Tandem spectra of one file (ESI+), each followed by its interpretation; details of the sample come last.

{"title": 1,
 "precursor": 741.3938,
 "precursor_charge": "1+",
 "ms2": [[616.671, 94], [573.184, 73], [402.916, 82], [337.224, 102], [230.114, 321, "C9H16N3O4+"], [183.150, 325, "C10H19N2O+"], [155.082, 427, "C7H11N2O2+"], [146.893, 78], [119.933, 79], [113.989, 69], [86.097, 93, "C5H12N+"], [70.066, 999, "C4H8N+"], [54.011, 47]]}
Call: Ion C36H53N8O9+, likely [M+H]+ of C36H52N8O9; structure open. Estimated probability 0.89. RT 7.8 min.
Candidates for C36H52N8O9 [M+H]+, with the chance of each: CCC(C)C(NC(=O)C1CCCN1C(=O)CNC(=O)C1CCCN1C(=O)C(N)Cc1ccccc1)C(=O)N1CCCC1C(=O)NC(CC(N)=O)C(=O)O (39%); none of these (61%)

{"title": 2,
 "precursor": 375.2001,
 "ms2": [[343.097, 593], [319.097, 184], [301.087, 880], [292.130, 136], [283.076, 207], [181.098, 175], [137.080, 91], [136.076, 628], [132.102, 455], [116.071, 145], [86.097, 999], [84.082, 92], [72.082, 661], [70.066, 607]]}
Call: Low-mass fragments fit 136.076 C8H10NO+, 132.102 C6H14NO2+, 116.071 C5H10NO2+, 86.097 C5H12N+. Possible markers: 136.076 (tyrosine immonium), 86.097 (leucine or isoleucine immonium). No confident formula. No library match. RT 8.1 min.

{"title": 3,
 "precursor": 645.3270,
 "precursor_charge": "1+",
 "ms2": [[425.223, 169], [340.133, 625], [217.137, 541, "C10H21N2OS+"], [211.145, 103, "C11H19N2O2+"], [209.093, 204, "C10H13N2O3+"], [199.108, 144, "C9H15N2O3+"], [183.150, 209, "C10H19N2O+"], [181.098, 227, "C9H13N2O2+"], [155.082, 181, "C7H11N2O2+"], [127.087, 119, "C6H11N2O+"], [104.053, 779, "C4H10NS+"], [86.097, 999, "C5H12N+"], [70.066, 803, "C4H8N+"], [56.050, 212, "C3H6N+"]]}
Call: Ion formula probably C28H49N6O9S+. Estimated probability 0.59. RT 8.3 min.
Candidates for C28H48N6O9S [M+H]+, with the chance of each: CCC(C)C(NC(=O)C(CCSC)NC(=O)C1CCCN1C(=O)C(N)CCC(=O)O)C(=O)NCC(=O)NC(C(=O)O)C(C)C (19%); none of these (81%)

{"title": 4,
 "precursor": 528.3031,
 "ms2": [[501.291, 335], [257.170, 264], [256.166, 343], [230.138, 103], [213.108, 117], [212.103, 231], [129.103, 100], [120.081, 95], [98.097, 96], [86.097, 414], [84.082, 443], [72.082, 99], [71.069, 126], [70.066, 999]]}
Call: Low-mass fragments fit 129.103 C6H13N2O+, 120.081 C8H10N+, 98.097 C6H12N+, 86.097 C5H12N+, 84.082 C5H10N+. Possible markers: 86.097 (leucine or isoleucine immonium), 84.082 (lysine or pipecolate immonium). No confident formula. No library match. RT 8.6 min.

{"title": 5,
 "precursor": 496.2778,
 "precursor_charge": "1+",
 "ms2": [[351.204, 144, "C17H27N4O4+"], [266.113, 52], [244.129, 62, "C10H18N3O4+"], [229.155, 71, "C11H21N2O3+"], [183.150, 155, "C10H19N2O+"], [155.082, 48, "C7H11N2O2+"], [147.077, 58, "C5H11N2O3+"], [120.081, 133, "C8H10N+"], [116.071, 73, "C5H10NO2+"], [110.072, 57, "C5H8N3+"], [86.097, 101, "C5H12N+"], [84.082, 58, "C5H10N+"], [72.082, 120, "C4H10N+"], [70.066, 999, "C4H8N+"]]}
Call: Ion C23H38N5O7+, likely [M+H]+ of C23H37N5O7; structure open. Likely class: Polypeptides. Estimated probability 0.89. RT 8.8 min.
Candidates for C23H37N5O7 [M+H]+, with the chance of each: CCC(C)C(NC(=O)C1CCCN1C(=O)CNC(=O)C1CCC(=O)N1)C(=O)NC(C(=O)O)C(C)C (in silico) (8%); CC(C)CC(NC(=O)C1CCCN1C(=O)CNC(=O)C1CCC(=O)N1)C(=O)NC(C(=O)O)C(C)C (in silico) (6%); none of these (86%)

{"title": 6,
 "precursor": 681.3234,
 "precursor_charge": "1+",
 "ms2": [[681.326, 619, "C32H46N6NaO9+ (precursor)"], [582.253, 437], [471.508, 80], [453.212, 322], [356.159, 82], [310.153, 132], [267.095, 136, "C7H15N4O7+"], [226.119, 124, "C10H16N3O3+"], [147.114, 68], [129.103, 79, "C6H13N2O+"], [120.082, 97, "C8H10N+"], [115.087, 134, "C5H11N2O+"], [72.082, 71, "C4H10N+"], [70.066, 999, "C4H8N+"]]}
Call: Ion C32H46N6NaO9+, likely [M+Na]+ of C32H46N6O9; structure open. A better scan would help confirm this. Estimated probability 0.92. RT 8.8 min.

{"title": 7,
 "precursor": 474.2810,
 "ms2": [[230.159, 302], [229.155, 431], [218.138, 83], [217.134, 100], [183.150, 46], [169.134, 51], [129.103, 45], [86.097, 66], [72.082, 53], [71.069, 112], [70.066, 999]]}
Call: Low-mass fragments fit 169.134 C9H17N2O+, 86.097 C5H12N+. No confident formula. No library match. RT 9.1 min.

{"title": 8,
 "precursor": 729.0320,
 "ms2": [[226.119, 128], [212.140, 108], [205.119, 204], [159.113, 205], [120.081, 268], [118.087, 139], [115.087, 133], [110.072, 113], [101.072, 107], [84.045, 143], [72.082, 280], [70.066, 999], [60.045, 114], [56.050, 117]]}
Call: Low-mass fragments fit 159.113 C7H15N2O2+, 120.081 C8H10N+, 118.087 C5H12NO2+, 115.087 C5H11N2O+, 110.072 C5H8N3+, 101.072 C4H9N2O+, 84.045 C4H6NO+. Possible markers: 120.081 (phenylalanine immonium). No confident formula. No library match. RT 9.2 min.

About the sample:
Organism: Pseudomonas fluorescens
Acquired on: Q Exactive
Preparation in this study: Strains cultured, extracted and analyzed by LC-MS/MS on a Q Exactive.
Sample metadata: strain: FW300-N2E3
Dataset: Tiny Earth JGI strains Batch 1
Repository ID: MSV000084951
